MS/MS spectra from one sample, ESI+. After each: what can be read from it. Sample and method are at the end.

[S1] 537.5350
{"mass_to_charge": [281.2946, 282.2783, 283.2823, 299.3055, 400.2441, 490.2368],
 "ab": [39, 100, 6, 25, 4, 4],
 "label": ["C18H37N2+", "C18H36NO+", "", "C18H39N2O+", "", ""]}
-> [M+H]+ of C34H68N2O2; a weak lead is N-[2-(hexadecanoylamino)ethyl]hexadecanamide, CCCCCCCCCCCCCCCC(=O)NCCNC(=O)CCCCCCCCCCCCCCC or something close to it. Likely class: Fatty Acyls. It comes off at 10.0 min.
Structure candidates for C34H68N2O2 [M+H]+, most likely first: N-[2-(hexadecanoylamino)ethyl]hexadecanamide, CCCCCCCCCCCCCCCC(=O)NCCNC(=O)CCCCCCCCCCCCCCC (68%); something else (32%)

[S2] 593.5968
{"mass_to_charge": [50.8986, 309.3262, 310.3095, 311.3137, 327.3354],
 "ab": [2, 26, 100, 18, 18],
 "label": ["", "C20H41N2+", "C20H40NO+", "", ""]}
-> Likely CCCCCCCCCCCCCCCCCC(=O)NCCNC(=O)CCCCCCCCCCCCCCCCC or a close isomer (C38H76N2O2, [M+H]+). Likely class: Fatty Acyls. It comes off at 10.0 min.
Structure candidates for C38H76N2O2 [M+H]+, most likely first: CCCCCCCCCCCCCCCCCC(=O)NCCNC(=O)CCCCCCCCCCCCCCCCC (75%); something else (25%)

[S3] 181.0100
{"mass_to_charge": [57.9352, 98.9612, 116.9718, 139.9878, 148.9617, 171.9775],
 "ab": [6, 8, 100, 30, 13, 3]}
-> Likely inorganic or metal-containing ion. It comes off at 10.0 min.

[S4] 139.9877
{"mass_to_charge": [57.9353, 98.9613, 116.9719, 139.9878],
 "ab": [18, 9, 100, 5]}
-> Likely inorganic or metal-containing ion. It comes off at 10.1 min.

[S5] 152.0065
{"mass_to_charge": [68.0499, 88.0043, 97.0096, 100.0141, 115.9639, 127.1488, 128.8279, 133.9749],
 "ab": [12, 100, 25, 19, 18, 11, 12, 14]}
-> No confident formula. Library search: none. It comes off at 10.1 min.

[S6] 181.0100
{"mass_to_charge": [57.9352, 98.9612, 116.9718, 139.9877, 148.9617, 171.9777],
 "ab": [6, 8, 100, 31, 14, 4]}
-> Likely inorganic or metal-containing ion. It comes off at 10.2 min.

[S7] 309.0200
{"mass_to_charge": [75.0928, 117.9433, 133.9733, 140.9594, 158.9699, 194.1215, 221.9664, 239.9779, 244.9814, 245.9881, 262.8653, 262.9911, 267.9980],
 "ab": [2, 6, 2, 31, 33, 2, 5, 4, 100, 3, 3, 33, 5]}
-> Likely inorganic or metal-containing ion. It comes off at 10.2 min.

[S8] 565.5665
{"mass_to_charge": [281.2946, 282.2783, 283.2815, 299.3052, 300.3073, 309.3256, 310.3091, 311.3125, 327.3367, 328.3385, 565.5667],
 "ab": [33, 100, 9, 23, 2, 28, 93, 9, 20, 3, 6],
 "label": ["C18H37N2+", "C18H36NO+", "", "C18H39N2O+", "", "C20H41N2+", "", "", "C20H43N2O+", "", "precursor"]}
-> Likely N-[2-(hexadecanoylamino)ethyl]octadecanamide, CCCCCCCCCCCCCCCCCC(=O)NCCNC(=O)CCCCCCCCCCCCCCC or a close isomer (C36H72N2O2, [M+H]+). Likely class: Fatty Acyls. It comes off at 10.2 min.
Structure candidates for C36H72N2O2 [M+H]+, most likely first: N-[2-(hexadecanoylamino)ethyl]octadecanamide, CCCCCCCCCCCCCCCCCC(=O)NCCNC(=O)CCCCCCCCCCCCCCC (73%); something else (27%)

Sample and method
Organism or sample type: Rattus
Acquired on: Q Exactive
Preparation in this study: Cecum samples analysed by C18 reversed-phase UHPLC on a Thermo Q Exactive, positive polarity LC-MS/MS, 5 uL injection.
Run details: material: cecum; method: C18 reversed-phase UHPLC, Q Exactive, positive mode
Data set: SEED - Rat Cecum
